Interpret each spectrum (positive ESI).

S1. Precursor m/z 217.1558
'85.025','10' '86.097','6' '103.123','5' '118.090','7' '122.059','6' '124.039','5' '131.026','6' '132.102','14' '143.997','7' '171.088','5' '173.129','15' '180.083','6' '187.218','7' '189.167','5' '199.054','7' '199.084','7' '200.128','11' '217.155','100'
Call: The ion is C10H21N2O3+. A better scan would help confirm this. Observed at 1.2 min.

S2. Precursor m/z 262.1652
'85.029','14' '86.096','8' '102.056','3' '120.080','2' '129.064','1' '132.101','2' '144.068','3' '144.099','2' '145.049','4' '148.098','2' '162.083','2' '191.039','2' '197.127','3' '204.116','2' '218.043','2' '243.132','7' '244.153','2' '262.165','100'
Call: Ion formula probably C12H24NO5+. (p = 0.60). Observed at 1.2 min.
Annotated peaks: 85.029 = C4H5O2+; 86.096 = C5H12N+; 102.056 = C4H8NO2+; 145.049 = C6H9O4+; 148.098 = C6H14NO3+; 244.153 = C12H22NO4+; 262.165 = C12H24NO5+ (precursor)

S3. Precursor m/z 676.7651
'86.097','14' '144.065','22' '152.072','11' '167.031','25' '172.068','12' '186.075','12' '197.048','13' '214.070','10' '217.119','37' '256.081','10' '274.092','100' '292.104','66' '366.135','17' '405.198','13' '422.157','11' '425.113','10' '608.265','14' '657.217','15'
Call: By mass alone: 144.065 C6H10NO3+, 86.097 C5H12N+. Formula: undetermined. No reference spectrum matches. Observed at 1.2 min.

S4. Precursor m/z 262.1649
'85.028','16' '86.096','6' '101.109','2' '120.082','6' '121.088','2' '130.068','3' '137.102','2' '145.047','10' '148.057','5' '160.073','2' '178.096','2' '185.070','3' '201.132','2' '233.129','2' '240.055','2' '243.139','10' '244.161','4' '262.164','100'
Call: Ion formula probably C12H24NO5+. A better scan would help confirm this. Observed at 1.2 min.

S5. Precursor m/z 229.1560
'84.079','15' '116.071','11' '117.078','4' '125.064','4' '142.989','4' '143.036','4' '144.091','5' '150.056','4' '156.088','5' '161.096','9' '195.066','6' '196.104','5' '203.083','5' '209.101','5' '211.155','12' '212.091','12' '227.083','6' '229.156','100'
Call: By mass alone: 116.071 C5H10NO2+. Formula: undetermined. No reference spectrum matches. Observed at 1.2 min.

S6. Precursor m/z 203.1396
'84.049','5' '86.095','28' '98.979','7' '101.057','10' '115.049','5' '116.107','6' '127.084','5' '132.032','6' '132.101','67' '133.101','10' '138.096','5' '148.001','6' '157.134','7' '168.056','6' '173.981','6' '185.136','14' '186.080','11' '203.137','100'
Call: Losses from the precursor: CH2O2 to 157.134. Formula: undetermined. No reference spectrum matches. Observed at 1.2 min.

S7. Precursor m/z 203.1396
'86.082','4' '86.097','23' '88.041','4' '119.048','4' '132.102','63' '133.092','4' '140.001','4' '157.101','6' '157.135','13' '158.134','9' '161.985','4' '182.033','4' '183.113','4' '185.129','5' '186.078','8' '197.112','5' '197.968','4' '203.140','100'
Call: Tentatively Ala-Leu, CC(C)CC(NC(=O)C(C)N)C(=O)O or a related isomer (C9H18N2O3, [M+H]+). Class: Carboxylic acids and derivatives. (p = 0.57). Observed at 1.3 min.
Annotated peaks: 86.097 = C5H12N+; 132.102 = C6H14NO2+; 185.129 = C9H17N2O2+; 203.140 = C9H19N2O3+ (precursor)
Structure candidates for C9H18N2O3 [M+H]+, most likely first: 0.57 Ala-Leu, CC(C)CC(NC(=O)C(C)N)C(=O)O; 0.15 Ala-Ile, CCC(C)C(NC(=O)C(C)N)C(=O)O; 0.28 none of these

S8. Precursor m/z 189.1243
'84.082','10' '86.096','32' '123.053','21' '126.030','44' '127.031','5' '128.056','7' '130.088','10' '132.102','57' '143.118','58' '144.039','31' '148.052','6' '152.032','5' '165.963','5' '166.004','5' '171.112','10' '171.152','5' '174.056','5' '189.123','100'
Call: C8H17N2O3+; most likely C8H16N2O3 as [M+H]+. No structure assigned. A better scan would help confirm this. (p = 0.79). Observed at 1.2 min.
Annotated peaks: 86.096 = C5H12N+; 132.102 = C6H14NO2+; 143.118 = C7H15N2O+; 171.112 = C8H15N2O2+; 189.123 = C8H17N2O3+ (precursor)

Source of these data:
Sample origin: Mus musculus
Mass spectrometer: maXis
Preparation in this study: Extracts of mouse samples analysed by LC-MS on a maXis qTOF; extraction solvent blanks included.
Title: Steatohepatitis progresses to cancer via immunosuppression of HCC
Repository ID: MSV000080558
